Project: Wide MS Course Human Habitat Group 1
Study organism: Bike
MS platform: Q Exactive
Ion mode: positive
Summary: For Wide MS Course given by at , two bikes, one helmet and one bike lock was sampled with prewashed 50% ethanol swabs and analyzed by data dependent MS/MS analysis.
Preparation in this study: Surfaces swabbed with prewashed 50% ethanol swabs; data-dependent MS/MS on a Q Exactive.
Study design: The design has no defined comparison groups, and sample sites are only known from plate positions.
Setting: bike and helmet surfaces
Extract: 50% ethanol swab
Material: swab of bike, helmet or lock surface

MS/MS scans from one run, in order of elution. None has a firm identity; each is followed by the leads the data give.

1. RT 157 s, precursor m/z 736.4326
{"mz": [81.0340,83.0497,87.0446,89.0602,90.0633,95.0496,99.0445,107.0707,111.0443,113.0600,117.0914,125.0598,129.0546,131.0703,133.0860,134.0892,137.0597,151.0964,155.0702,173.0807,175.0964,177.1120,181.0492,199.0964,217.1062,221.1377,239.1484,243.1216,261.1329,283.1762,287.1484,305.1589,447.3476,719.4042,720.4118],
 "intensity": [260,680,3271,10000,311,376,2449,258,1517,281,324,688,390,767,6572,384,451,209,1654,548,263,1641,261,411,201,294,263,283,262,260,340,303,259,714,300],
 "ion": ["","C5H7O+","C4H7O2+","C4H9O2+","","","C5H7O2+","","C6H7O2+","","","C7H9O2+","","C6H11O3+","C6H13O3+","","C8H9O2+","","C8H11O3+","C8H13O4+","","C8H17O4+","","C10H15O4+","","","","","","","","","","",""]}
Interpretation: C32H66NO17+; most likely C32H62O17 as [M+NH4]+. No structure assigned.
Ranked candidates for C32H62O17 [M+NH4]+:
  OCCOCCOCCOCCOCCOCCOCCOC1COC2C(OCCOCCOCCOCCOCCOCCO)COC12 (in silico), p=12%
  not listed, p=88%

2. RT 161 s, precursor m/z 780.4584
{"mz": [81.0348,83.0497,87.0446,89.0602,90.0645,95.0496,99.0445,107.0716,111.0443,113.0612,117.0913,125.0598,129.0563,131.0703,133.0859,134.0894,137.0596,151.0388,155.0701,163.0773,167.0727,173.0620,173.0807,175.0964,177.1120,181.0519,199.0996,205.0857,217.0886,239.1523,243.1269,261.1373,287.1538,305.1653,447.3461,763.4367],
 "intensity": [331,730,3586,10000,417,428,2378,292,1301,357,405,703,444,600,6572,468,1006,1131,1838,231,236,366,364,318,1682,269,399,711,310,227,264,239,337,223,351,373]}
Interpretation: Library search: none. Formula: undetermined. Small ions: 155.0701 C8H11O3+, 133.0859 C6H13O3+, 131.0703 C6H11O3+, 125.0598 C7H9O2+, 111.0443 C6H7O2+, 99.0445 C5H7O2+, 89.0602 C4H9O2+, 87.0446 C4H7O2+, 83.0497 C5H7O+.

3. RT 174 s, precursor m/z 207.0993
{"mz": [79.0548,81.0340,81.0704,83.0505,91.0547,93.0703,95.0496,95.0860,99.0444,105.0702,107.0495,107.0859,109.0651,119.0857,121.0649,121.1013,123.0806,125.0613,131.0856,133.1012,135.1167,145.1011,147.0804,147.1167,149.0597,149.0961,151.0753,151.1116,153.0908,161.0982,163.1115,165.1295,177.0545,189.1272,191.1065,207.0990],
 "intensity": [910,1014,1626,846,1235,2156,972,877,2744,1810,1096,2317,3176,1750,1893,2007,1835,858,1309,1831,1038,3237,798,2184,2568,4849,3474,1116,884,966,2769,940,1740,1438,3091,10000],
 "ion": ["C6H7+","C5H5O+","C6H9+","","C7H7+","C7H9+","C6H7O+","C7H11+","C5H7O2+","C8H9+","C7H7O+","C8H11+","C7H9O+","C9H11+","C8H9O+","","","","C10H11+","C10H13+","","","C10H11O+","","","C10H13O+","C9H11O2+","","C9H13O2+","","","","","","","C10H16NaO3+ precursor"]}
Interpretation: C10H16NaO3+; most likely C10H16O3 as [M+Na]+. No structure assigned. Another ion of the same compound would help confirm this.

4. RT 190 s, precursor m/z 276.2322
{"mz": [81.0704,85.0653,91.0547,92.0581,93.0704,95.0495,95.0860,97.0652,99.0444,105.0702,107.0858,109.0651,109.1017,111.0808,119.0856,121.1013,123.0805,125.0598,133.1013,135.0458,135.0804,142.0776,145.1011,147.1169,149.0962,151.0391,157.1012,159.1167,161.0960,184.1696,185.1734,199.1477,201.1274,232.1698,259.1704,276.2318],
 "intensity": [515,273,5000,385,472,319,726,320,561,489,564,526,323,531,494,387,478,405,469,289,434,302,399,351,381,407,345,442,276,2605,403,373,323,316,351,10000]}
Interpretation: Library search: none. Tentative formulas, best first: C18H30NO+ (score 0.87, explains 84%). Under C18H30NO+: main product ions: 232.1698 C15H22NO+, 199.1477 C15H19+, 184.1696 C11H22NO+, 161.0960 C11H13O+, 159.1167 C12H15+, 149.0962 C10H13O+, 147.1169 C11H15+, 145.1011 C11H13+, 135.0804 C9H11O+, 133.1013 C10H13+, 119.0856 C9H11+, 111.0808 C7H11O+, 109.1017 C8H13+, 109.0651 C7H9O+, 107.0858 C8H11+, 105.0702 C8H9+, 97.0652 C6H9O+, 95.0860 C7H11+, 95.0495 C6H7O+, 93.0704 C7H9+, 91.0547 C7H7+, 85.0653 C5H9O+, 81.0704 C6H9+.

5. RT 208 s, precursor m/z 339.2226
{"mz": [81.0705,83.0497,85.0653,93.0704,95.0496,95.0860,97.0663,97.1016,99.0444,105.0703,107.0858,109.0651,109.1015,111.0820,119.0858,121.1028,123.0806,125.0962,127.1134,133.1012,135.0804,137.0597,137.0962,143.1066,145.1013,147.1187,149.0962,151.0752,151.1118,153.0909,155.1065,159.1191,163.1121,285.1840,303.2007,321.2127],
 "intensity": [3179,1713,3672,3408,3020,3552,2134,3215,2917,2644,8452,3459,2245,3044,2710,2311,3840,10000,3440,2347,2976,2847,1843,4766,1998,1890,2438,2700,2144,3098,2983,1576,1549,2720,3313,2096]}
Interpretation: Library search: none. Tentative formulas, best first: C13H31N4O6+ (score 0.37, explains 82%); C15H36N2O2PS+ (score 0.09, explains 82%). Precursor loses H2O to 321.2127. Small ions: 137.0962 C9H13O+, 135.0804 C9H11O+, 133.1012 C10H13+, 119.0858 C9H11+, 109.1015 C8H13+, 109.0651 C7H9O+, 107.0858 C8H11+, 105.0703 C8H9+, 99.0444 C5H7O2+, 97.1016 C7H13+, 95.0860 C7H11+, 95.0496 C6H7O+, 93.0704 C7H9+, 85.0653 C5H9O+, 83.0497 C5H7O+, 81.0705 C6H9+.

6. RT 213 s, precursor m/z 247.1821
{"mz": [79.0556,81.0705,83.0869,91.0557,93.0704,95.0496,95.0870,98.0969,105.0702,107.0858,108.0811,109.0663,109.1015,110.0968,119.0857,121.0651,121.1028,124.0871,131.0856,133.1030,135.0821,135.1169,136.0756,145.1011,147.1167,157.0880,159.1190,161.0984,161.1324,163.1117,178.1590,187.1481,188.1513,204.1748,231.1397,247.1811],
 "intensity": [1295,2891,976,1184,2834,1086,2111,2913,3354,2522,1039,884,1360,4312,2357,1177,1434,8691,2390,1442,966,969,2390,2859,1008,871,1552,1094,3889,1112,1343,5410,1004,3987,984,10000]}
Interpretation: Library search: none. Formula: undetermined. Small ions: 163.1117 C11H15O+, 161.1324 C12H17+, 147.1167 C11H15+, 145.1011 C11H13+, 136.0756 C8H10NO+, 135.1169 C10H15+, 131.0856 C10H11+, 121.0651 C8H9O+, 119.0857 C9H11+, 110.0968 C7H12N+, 109.1015 C8H13+, 108.0811 C7H10N+, 107.0858 C8H11+, 105.0702 C8H9+, 98.0969 C6H12N+, 95.0496 C6H7O+, 93.0704 C7H9+, 81.0705 C6H9+.

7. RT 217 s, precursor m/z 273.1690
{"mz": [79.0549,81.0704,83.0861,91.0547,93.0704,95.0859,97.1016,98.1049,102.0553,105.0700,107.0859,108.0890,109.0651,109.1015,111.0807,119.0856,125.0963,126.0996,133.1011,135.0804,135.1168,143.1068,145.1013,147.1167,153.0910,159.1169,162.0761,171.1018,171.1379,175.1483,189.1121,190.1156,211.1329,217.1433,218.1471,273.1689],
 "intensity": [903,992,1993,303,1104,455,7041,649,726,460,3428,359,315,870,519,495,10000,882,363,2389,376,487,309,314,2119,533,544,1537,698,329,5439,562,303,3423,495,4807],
 "ion": ["C6H7+","C6H9+","C6H11+","","C7H9+","C7H11+","C7H13+","","","C8H9+","C8H11+","","","C8H13+","C7H11O+","C9H11+","","","","C9H11O+","","C8H15O2+","","","C9H13O2+","C12H15+","","C9H15O3+","C10H19O2+","","C9H17O4+","","","C11H21O4+","","C14H25O5+ precursor"]}
Interpretation: C14H25O5+; most likely C14H24O5 as [M+H]+. No structure assigned.

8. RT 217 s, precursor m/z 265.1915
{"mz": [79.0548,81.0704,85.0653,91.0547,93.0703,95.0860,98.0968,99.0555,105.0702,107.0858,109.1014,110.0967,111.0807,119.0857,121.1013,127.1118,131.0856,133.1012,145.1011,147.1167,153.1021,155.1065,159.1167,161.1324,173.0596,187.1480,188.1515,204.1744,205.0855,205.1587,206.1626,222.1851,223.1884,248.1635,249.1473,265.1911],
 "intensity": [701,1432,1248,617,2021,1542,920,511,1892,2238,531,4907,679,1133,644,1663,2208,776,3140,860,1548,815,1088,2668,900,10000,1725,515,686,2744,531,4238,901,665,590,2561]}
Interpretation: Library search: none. Tentative formulas, best first: C15H25N2O2+ (score 0.79, explains 92%). Under C15H25N2O2+: peaks explained: 222.1851 C14H24NO+, 205.1587 C14H21O+, 204.1744 C14H22N+, 187.1480 C14H19+, 161.1324 C12H17+, 159.1167 C12H15+, 155.1065 C9H15O2+, 153.1021 C8H13N2O+, 147.1167 C11H15+, 145.1011 C11H13+, 133.1012 C10H13+, 131.0856 C10H11+, 127.1118 C8H15O+, 119.0857 C9H11+, 111.0807 C7H11O+, 110.0967 C7H12N+, 109.1014 C8H13+, 107.0858 C8H11+, 105.0702 C8H9+, 99.0555 C4H7N2O+, 98.0968 C6H12N+, 95.0860 C7H11+, 93.0703 C7H9+, 91.0547 C7H7+, 85.0653 C5H9O+, 81.0704 C6H9+, 79.0548 C6H7+. Precursor loses HNCO to 222.1851.

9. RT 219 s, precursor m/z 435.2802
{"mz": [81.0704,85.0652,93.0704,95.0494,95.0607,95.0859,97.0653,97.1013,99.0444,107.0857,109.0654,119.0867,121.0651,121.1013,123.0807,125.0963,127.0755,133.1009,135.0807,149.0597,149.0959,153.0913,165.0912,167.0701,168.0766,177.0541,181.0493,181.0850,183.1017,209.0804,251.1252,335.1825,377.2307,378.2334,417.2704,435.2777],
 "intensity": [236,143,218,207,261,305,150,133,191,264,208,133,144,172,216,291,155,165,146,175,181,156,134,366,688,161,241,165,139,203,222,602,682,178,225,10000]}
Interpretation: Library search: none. Formula: undetermined. Precursor loses H2O to 417.2704. Small ions: 168.0766 C7H10N3O2+, 153.0913 C9H13O2+, 149.0959 C10H13O+, 135.0807 C9H11O+, 133.1009 C10H13+, 127.0755 C7H11O2+, 121.0651 C8H9O+, 109.0654 C7H9O+, 107.0857 C8H11+, 99.0444 C5H7O2+, 97.1013 C7H13+, 97.0653 C6H9O+, 95.0859 C7H11+, 95.0607 C5H7N2+, 95.0494 C6H7O+, 93.0704 C7H9+, 85.0652 C5H9O+, 81.0704 C6H9+.

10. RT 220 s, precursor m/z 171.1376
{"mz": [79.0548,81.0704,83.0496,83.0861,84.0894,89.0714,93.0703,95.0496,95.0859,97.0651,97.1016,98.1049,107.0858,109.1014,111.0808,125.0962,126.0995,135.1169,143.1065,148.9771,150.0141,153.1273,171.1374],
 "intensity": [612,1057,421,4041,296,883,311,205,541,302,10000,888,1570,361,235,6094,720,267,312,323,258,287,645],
 "ion": ["C6H7+","C6H9+","C5H7O+","C6H11+","","","","","C7H11+","","C7H13+","","C8H11+","","","","","","","","","","C10H19O2+ precursor"]}
Interpretation: Tentatively the lipid FA 8:1 ethyl ester (C10H18O2, [M+H]+).

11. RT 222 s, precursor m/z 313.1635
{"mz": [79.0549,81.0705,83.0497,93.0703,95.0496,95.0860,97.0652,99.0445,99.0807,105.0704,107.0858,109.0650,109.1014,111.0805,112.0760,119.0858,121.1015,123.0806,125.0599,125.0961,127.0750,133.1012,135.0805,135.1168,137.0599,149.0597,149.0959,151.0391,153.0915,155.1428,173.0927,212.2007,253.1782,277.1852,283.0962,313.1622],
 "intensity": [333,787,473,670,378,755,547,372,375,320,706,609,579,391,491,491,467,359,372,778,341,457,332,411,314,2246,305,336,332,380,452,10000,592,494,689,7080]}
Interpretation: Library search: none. Formula: undetermined. Small ions: 109.1014 C8H13+, 109.0650 C7H9O+, 107.0858 C8H11+, 97.0652 C6H9O+, 95.0860 C7H11+, 93.0703 C7H9+, 81.0705 C6H9+.

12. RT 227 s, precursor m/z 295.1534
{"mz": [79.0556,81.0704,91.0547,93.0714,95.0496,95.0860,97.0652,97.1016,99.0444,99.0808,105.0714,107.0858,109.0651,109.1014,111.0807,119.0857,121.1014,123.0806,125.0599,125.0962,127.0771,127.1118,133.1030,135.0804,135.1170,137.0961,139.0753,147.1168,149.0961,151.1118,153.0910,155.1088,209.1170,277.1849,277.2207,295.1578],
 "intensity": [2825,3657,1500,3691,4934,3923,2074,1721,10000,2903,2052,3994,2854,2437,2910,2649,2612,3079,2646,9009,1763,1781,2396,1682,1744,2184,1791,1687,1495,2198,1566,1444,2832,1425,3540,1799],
 "ion": ["","C6H9+","C7H7+","","C6H7O+","C7H11+","C6H9O+","C7H13+","C5H7O2+","C6H11O+","","C8H11+","C7H9O+","C8H13+","C7H11O+","C9H11+","","","C7H9O2+","","","C8H15O+","","C9H11O+","C10H15+","C9H13O+","C8H11O2+","C11H15+","C10H13O+","C10H15O+","C9H13O2+","","C12H17O3+","","","C16H23O5+ precursor"]}
Interpretation: Best ion formula, uncertain: C16H23O5+. Another ion of the same compound would help confirm this.

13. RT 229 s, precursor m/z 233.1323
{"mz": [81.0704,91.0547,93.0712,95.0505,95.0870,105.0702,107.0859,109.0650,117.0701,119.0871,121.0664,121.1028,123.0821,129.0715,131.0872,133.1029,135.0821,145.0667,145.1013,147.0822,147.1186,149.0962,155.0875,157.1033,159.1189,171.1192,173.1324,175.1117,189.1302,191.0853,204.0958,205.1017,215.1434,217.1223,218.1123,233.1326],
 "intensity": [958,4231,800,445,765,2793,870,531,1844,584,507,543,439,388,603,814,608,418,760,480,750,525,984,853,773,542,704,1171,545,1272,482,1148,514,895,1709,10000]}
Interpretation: Ion formula C18H17+; adduct and structure open.

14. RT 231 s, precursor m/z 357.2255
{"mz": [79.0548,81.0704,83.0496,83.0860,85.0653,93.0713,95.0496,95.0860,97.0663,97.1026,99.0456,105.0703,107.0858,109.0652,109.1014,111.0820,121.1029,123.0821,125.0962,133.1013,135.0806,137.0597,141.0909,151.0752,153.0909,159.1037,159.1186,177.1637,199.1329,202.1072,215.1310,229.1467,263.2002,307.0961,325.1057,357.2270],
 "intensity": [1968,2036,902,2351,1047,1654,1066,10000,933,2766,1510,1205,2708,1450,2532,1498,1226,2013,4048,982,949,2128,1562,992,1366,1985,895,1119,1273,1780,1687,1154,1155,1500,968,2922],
 "ion": ["C6H7+","C6H9+","C5H7O+","C6H11+","C5H9O+","","C6H7O+","C7H11+","","","","C8H9+","C8H11+","C7H9O+","C8H13+","","","","","C10H13+","C9H11O+","C8H9O2+","C8H13O2+","C9H11O2+","C9H13O2+","","","C13H21+","C11H19O3+","","","","C17H27O2+","","","C19H33O6+ precursor"]}
Interpretation: C19H33O6+; most likely C19H32O6 as [M+H]+. No structure assigned.

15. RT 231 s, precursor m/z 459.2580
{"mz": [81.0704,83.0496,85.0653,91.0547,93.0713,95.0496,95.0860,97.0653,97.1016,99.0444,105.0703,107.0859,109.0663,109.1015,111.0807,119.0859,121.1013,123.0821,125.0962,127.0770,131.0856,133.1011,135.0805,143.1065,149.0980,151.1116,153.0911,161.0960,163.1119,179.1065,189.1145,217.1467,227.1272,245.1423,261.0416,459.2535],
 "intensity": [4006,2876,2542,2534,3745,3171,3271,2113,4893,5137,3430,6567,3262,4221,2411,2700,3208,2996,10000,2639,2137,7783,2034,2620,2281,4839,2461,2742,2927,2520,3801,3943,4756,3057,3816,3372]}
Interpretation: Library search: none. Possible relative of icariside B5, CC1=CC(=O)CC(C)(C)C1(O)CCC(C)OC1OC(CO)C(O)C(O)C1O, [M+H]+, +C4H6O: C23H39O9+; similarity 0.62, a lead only. Formula: undetermined. Small ions: 163.1119 C11H15O+, 151.1116 C10H15O+, 143.1065 C8H15O2+, 135.0805 C9H11O+, 133.1011 C10H13+, 131.0856 C10H11+, 119.0859 C9H11+, 111.0807 C7H11O+, 109.1015 C8H13+, 107.0859 C8H11+, 105.0703 C8H9+, 99.0444 C5H7O2+, 97.1016 C7H13+, 97.0653 C6H9O+, 95.0860 C7H11+, 95.0496 C6H7O+, 91.0547 C7H7+, 85.0653 C5H9O+, 83.0496 C5H7O+, 81.0704 C6H9+.

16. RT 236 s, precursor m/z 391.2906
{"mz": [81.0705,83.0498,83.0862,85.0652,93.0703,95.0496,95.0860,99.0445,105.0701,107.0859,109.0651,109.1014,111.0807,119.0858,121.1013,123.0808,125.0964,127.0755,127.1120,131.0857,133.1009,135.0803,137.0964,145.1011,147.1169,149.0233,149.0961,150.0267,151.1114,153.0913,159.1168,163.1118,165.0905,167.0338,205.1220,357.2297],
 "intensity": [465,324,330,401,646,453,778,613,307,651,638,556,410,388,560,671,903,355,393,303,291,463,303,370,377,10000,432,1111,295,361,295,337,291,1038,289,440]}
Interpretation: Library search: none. Formula: undetermined. Small ions: 109.1014 C8H13+, 109.0651 C7H9O+, 107.0859 C8H11+, 99.0445 C5H7O2+, 95.0860 C7H11+, 93.0703 C7H9+.
